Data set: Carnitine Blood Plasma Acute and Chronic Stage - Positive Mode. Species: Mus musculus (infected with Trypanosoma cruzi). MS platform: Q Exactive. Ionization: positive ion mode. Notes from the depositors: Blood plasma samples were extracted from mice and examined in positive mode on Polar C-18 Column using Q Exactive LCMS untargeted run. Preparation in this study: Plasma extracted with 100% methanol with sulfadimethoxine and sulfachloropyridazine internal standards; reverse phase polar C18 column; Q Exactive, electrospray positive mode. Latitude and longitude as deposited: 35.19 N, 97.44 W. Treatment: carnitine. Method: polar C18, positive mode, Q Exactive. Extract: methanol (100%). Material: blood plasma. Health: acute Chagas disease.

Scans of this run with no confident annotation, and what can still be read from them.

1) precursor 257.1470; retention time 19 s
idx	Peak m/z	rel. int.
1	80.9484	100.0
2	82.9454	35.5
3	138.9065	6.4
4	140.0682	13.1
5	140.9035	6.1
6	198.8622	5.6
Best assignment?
Tentative composition C10H22N2NaO4+. Some main peaks are unassigned, so the spectrum may be mixed.

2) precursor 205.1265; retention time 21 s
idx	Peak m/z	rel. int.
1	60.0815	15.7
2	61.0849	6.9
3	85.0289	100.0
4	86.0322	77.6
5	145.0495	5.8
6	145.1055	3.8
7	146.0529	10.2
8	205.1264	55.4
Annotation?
Ion formula C9H18NO4+; adduct and structure open. Class: Carboxylic acids and derivatives. The selected precursor is its M+1 isotope peak. (p = 0.98)

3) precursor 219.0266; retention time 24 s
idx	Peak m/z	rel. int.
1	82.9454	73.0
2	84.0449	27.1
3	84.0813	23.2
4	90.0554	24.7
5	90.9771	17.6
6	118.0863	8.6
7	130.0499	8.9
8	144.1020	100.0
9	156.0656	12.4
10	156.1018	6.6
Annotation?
By mass alone: 130.0499 C5H8NO3+, 90.0554 C3H8NO2+, 84.0449 C4H6NO+.

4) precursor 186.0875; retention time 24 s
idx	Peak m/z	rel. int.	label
1	72.0449	4.0	C3H6NO+
2	84.9602	12.6
3	87.0557	16.7	C3H7N2O+
4	115.0505	7.7	C4H7N2O2+
5	126.0914	7.2
6	140.0818	9.4	C6H10N3O+
7	158.0923	7.6	C6H12N3O2+
8	163.0028	4.9
9	168.1018	5.8
10	186.0873	100.0	C7H12N3O3+ precursor
Best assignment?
Ion formula C7H12N3O3+; adduct and structure open. A better scan would help confirm this. (p = 0.96)

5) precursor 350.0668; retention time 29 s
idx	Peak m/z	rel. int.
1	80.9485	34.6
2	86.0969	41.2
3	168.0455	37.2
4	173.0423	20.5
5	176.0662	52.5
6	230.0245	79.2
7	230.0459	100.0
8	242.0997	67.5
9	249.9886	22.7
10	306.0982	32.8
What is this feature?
By mass alone: 86.0969 C5H12N+.

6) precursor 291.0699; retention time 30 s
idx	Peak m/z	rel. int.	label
1	82.0656	4.2	C5H8N+
2	84.0813	14.0	C5H10N+
3	102.0918	3.5
4	128.0708	10.1	C6H10NO2+
5	159.0277	100.0	C5H4N4NaO+
6	174.1239	6.8
7	199.0577	5.7
8	291.0701	19.1	C10H12N4NaO5+ precursor
What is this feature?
Tentatively Inosine, O=c1nc[nH]c2c1ncn2C1OC(CO)C(O)C1O or a related isomer (C10H12N4O5, [M+Na]+). (p = 0.64).
Structure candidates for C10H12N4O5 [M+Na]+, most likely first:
  Inosine, O=c1nc[nH]c2c1ncn2C1OC(CO)C(O)C1O 0.38
  Allopurinol riboside, OCC1OC(n2ncc3c(O)ncnc32)C(O)C1O 0.08
  other 0.54

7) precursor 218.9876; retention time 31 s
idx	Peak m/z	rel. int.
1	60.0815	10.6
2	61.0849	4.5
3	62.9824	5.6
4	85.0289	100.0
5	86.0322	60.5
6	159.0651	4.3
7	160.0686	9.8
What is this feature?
Not annotated.

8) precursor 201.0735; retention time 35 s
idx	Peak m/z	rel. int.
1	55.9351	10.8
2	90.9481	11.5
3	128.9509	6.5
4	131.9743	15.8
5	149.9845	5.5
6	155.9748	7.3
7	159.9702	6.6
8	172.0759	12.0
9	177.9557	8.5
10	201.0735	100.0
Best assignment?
Likely inorganic or metal-containing ion. (p = 0.80)

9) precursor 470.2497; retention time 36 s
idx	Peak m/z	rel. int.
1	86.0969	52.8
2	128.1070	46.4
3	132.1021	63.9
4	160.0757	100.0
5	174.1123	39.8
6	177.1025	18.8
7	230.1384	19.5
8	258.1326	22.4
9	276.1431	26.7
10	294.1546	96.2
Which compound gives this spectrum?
By mass alone: 132.1021 C6H14NO2+, 86.0969 C5H12N+.

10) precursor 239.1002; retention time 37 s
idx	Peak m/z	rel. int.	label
1	55.9351	2.3
2	89.0602	16.7	C4H9O2+
3	133.0860	7.2	C6H13O3+
4	151.0842	14.2	C6H12N2NaO+
5	152.0682	4.2	C6H11NNaO2+
6	197.0896	2.6	C7H14N2NaO3+
7	210.9885	2.0
8	215.9116	2.4
9	221.0894	1.6	C9H14N2NaO3+
10	239.1000	100.0	C9H16N2NaO4+ precursor
Annotation?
Tentatively 2,5-Bis(acetylamino)pentanoic acid, CC(=O)NCCCC(NC(C)=O)C(=O)O (C9H16N2O4, [M+Na]+). Class: Carboxylic acids and derivatives. (p = 0.52).
Structure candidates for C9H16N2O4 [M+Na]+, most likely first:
  2,5-Bis(acetylamino)pentanoic acid, CC(=O)NCCCC(NC(C)=O)C(=O)O 0.52
  other 0.48

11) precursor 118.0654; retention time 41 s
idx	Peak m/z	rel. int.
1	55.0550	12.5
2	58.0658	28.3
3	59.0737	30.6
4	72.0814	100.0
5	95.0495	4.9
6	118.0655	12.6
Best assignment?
Ion formula C8H8N+; adduct and structure open.

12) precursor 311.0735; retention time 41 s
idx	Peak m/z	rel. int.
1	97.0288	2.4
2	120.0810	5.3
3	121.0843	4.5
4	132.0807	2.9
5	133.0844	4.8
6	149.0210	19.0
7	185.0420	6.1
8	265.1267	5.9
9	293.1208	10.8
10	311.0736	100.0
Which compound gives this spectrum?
Neutral losses: C6H10O5 to 149.0210. By mass alone: 132.0807 C9H10N+, 120.0810 C8H10N+, 97.0288 C5H5O2+.

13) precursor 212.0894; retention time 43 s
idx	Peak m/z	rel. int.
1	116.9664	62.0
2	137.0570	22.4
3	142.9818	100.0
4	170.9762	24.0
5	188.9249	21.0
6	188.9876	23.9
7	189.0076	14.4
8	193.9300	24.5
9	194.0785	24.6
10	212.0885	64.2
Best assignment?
Ion formula C8H15NNaO4+; adduct and structure open. This ion alone may not settle the call. Some main peaks are unassigned, so the spectrum may be mixed.

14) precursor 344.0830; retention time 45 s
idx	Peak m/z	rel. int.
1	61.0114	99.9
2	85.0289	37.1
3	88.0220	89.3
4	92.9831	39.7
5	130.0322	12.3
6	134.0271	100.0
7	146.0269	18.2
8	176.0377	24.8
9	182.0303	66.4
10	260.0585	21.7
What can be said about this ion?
Ranked ion formulas (unconfirmed): C11H22NO7S2+ 0.82. If right, neutral C11H21NO7S2, [M+H]+. If C11H22NO7S2+: fragments: 260.0585 C10H14NO5S+, 176.0377 C6H10NO3S+, 146.0269 C5H8NO2S+, 134.0271 C4H8NO2S+, 130.0322 C5H8NOS+, 88.0220 C3H6NS+, 85.0289 C4H5O2+, 61.0114 C2H5S+. Neutral losses: C6H10O5 to 182.0303.

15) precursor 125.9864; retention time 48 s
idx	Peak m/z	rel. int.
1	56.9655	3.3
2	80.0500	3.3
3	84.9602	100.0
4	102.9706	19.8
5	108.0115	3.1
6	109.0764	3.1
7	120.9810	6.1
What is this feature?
Probably not a sample metabolite as such: calcium adduct ion, CaC3H4NO2+. (p = 0.65)
